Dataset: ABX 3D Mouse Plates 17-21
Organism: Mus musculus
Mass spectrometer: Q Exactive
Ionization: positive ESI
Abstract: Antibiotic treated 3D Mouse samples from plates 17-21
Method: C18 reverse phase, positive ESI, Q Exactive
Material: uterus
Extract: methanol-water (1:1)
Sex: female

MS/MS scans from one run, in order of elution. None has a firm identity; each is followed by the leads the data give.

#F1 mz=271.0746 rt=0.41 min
68.9633 / 5%, 70.0654 / 22% = C4H8N+, 77.0947 / 5%, 82.9926 / 5%, 102.0913 / 7% = C5H12NO+, 134.0598 / 12% = C8H8NO+, 136.9314 / 8%, 139.0500 / 35% = C6H7N2O2+, 140.0342 / 6% = C6H6NO3+, 150.0550 / 18% = C8H8NO2+, 152.0705 / 100% = C8H10NO2+, 154.9417 / 29%, 172.9525 / 26%, 175.0868 / 8% = C10H11N2O+ loss of CH4O3S, 176.0941 / 24% = C10H12N2O+•, 190.9608 / 5%, 219.0763 / 24% = C11H11N2O3+ loss of H4OS, 227.0853 / 24% = C10H15N2O2S+ loss of CO2, 234.9081 / 6%, 237.0867 / 6% = C11H13N2O4+ loss of H2S, 252.9190 / 43%, 271.0736 / 43% = C11H15N2O4S+ (precursor)
Assignment: Tentative composition C11H15N2O4S+.
Structure candidates for C11H14N2O4S [M+H]+, most likely first: 0.38 Cc1ncc(CO)c(C2NC(C(=O)O)CS2)c1O; 0.62 none of these

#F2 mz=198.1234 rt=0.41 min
55.9349 / 8%, 60.0812 / 30% = C3H10N+, 63.9423 / 5%, 72.0811 / 9% = C4H10N+, 72.9735 / 5%, 74.0965 / 10% = C4H12N+, 81.8769 / 5%, 95.0603 / 100% = C5H7N2+, 100.1120 / 58% = C6H14N+ loss of C3H2N2O2, 139.1411 / 5%, 154.1340 / 56% = C8H16N3+ loss of CO2, 154.9643 / 6%, 174.9855 / 8%, 179.9906 / 29%, 198.1244 / 7% = C9H16N3O2+ (precursor)
Assignment: [M+H]+ of C9H15N3O2; best candidate, uncertain: Hercynine, C[N+](C)(C)C(Cc1cnc[nH]1)C(=O)[O-]. Class: Carboxylic acids and derivatives.
Structure candidates for C9H15N3O2 [M+H]+, most likely first: 0.66 Hercynine, C[N+](C)(C)C(Cc1cnc[nH]1)C(=O)[O-]; 0.34 none of these

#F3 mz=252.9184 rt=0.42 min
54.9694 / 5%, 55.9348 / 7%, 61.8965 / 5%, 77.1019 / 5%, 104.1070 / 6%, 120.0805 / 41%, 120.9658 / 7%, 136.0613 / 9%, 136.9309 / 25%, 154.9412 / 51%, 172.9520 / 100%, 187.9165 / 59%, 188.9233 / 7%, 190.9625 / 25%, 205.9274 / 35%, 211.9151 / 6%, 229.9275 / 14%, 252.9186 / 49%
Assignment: Likely inorganic or metal-containing ion.

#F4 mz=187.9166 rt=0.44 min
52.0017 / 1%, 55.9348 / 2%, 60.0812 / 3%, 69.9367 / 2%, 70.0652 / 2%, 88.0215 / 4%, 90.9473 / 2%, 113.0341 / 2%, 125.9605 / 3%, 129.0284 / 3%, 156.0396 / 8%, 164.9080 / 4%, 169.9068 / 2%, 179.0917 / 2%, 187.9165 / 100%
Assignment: Likely inorganic or metal-containing ion. This scan alone may not settle the call.

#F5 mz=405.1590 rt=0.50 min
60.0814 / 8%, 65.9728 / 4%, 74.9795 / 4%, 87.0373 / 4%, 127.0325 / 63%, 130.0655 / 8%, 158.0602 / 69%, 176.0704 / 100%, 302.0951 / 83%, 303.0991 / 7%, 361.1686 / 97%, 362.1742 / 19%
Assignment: Ranked ion formulas (unconfirmed): C19H25N4O4S+, score 0.56. If right, neutral C19H24N4O4S, [M+H]+. If C19H25N4O4S+: main product ions: 361.1686 C18H25N4O2S+, 302.0951 C15H16N3O2S+, 176.0704 C10H10NO2+, 158.0602 C10H8NO+, 130.0655 C9H8N+, 127.0325 C5H7N2S+, 60.0814 C3H10N+. Mass differences fit CO2 to 361.1686.

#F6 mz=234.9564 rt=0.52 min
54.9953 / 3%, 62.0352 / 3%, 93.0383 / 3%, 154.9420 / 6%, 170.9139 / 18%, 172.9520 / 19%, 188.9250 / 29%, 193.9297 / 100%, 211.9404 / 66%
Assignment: Likely inorganic or metal-containing ion.

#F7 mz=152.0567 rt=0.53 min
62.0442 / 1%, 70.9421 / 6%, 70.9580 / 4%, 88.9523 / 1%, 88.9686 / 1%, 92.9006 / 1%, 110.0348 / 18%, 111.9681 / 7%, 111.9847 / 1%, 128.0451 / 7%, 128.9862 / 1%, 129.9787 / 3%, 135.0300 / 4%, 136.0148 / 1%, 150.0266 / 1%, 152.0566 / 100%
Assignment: Composition C5H6N5O+; not identified further.

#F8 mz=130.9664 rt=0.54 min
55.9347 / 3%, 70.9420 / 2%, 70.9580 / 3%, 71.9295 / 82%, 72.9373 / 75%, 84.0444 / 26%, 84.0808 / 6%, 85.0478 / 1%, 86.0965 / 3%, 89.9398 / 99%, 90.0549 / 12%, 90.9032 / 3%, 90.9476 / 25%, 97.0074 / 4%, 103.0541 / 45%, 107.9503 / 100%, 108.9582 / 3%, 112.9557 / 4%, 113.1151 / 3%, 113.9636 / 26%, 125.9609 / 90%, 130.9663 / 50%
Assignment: Likely inorganic or metal-containing ion.

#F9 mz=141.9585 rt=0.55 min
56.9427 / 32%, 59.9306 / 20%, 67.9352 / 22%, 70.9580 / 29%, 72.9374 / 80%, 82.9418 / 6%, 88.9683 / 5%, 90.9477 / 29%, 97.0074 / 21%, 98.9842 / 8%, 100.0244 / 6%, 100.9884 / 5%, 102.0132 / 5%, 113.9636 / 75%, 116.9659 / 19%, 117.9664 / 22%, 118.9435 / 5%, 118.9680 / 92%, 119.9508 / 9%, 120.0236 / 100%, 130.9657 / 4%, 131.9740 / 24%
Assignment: Likely inorganic or metal-containing ion.

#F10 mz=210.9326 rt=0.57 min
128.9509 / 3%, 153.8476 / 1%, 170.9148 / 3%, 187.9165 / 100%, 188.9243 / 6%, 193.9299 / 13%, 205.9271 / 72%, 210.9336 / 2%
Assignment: Likely inorganic or metal-containing ion.

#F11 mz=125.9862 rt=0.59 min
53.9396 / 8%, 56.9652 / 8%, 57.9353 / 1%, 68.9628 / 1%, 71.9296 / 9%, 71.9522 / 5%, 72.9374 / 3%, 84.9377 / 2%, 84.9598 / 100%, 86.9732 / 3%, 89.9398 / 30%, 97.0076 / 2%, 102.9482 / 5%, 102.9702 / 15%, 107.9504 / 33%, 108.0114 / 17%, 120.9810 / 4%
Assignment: Likely inorganic or metal-containing ion.

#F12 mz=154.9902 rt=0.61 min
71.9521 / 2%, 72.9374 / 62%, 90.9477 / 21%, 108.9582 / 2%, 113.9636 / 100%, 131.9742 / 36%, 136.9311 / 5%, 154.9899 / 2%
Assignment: Likely inorganic or metal-containing ion.

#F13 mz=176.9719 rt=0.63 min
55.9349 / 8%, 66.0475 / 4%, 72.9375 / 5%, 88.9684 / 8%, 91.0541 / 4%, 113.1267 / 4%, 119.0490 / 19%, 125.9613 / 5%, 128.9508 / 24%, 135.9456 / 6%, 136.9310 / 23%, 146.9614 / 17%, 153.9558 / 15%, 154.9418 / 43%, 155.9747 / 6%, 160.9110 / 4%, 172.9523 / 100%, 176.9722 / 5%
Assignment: Probably not a sample metabolite as such: iron adduct ion, FeC3H7NO4+.

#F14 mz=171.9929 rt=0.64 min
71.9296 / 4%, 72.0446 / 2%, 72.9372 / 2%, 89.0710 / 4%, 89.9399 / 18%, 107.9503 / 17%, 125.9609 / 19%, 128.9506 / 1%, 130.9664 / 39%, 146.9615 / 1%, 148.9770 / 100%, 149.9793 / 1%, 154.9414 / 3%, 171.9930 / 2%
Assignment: Likely inorganic or metal-containing ion.

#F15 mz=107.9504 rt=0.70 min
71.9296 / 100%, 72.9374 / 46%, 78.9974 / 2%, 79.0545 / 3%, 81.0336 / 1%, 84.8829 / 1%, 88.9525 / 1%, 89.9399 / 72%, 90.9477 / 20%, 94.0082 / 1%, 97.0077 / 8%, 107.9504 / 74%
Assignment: Likely inorganic or metal-containing ion.

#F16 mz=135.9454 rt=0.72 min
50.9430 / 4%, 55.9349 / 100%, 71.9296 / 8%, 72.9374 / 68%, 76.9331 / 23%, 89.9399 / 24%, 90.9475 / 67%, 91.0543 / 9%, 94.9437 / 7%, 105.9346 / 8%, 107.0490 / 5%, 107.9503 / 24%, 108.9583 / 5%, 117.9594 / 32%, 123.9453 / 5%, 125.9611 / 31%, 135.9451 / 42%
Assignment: Likely inorganic or metal-containing ion.

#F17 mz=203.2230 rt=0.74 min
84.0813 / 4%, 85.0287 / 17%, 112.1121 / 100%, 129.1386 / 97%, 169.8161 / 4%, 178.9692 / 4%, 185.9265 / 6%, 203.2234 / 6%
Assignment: [M+H]+ of C10H26N4: Spermine, NCCCNCCCCNCCCN. Some main peaks are unassigned, so the spectrum may be mixed.

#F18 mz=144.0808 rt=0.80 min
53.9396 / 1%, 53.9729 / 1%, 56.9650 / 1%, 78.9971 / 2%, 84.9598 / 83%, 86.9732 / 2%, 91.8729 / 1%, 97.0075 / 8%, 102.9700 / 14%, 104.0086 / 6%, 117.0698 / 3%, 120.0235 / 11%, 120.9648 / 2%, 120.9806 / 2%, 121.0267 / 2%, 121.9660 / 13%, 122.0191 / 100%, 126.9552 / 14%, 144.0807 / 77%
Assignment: Likely inorganic or metal-containing ion. This scan alone may not settle the call.

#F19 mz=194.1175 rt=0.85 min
58.0656 / 19% = C3H8N+, 107.0495 / 2%, 135.0440 / 61% = C8H7O2+ loss of C3H9N, 136.0468 / 2%, 166.8768 / 1%, 170.9139 / 5%, 188.9245 / 9%, 194.1174 / 100% = C11H16NO2+ (precursor)
Assignment: Ion C11H16NO2+, likely [M]+ of C11H16NO2; structure open. Class: Benzene and substituted derivatives.
Structure candidates for C11H16NO2 [M]+, most likely first: 0.52 (4-carboxyphenyl)methyl-trimethylazanium, C[N+](C)(C)Cc1ccc(C(=O)O)cc1; 0.03 (3-carboxyphenyl)methyl-trimethylazanium, C[N+](C)(C)Cc1cccc(C(=O)O)c1; 0.45 none of these

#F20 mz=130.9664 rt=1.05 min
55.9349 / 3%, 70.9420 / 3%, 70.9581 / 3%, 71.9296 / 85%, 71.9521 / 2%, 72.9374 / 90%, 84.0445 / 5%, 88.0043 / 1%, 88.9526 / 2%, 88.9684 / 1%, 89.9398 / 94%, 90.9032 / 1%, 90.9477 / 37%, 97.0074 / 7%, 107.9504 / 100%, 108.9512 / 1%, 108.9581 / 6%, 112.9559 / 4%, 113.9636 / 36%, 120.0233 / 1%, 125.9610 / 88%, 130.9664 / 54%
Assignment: Likely inorganic or metal-containing ion.

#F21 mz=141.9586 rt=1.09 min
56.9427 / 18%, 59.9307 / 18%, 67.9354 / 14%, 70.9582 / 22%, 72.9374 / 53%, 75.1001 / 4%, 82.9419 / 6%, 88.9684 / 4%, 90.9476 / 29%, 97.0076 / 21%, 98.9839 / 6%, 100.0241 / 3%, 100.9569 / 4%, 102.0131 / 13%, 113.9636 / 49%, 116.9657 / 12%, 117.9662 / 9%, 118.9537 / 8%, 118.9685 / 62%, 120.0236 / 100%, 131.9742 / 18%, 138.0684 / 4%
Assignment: Likely inorganic or metal-containing ion.

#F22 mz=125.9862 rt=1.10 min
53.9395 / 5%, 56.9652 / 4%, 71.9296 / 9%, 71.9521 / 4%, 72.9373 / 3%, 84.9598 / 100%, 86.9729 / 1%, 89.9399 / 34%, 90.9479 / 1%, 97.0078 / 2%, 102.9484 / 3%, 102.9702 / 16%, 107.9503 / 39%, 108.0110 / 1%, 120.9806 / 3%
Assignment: Likely inorganic or metal-containing ion.
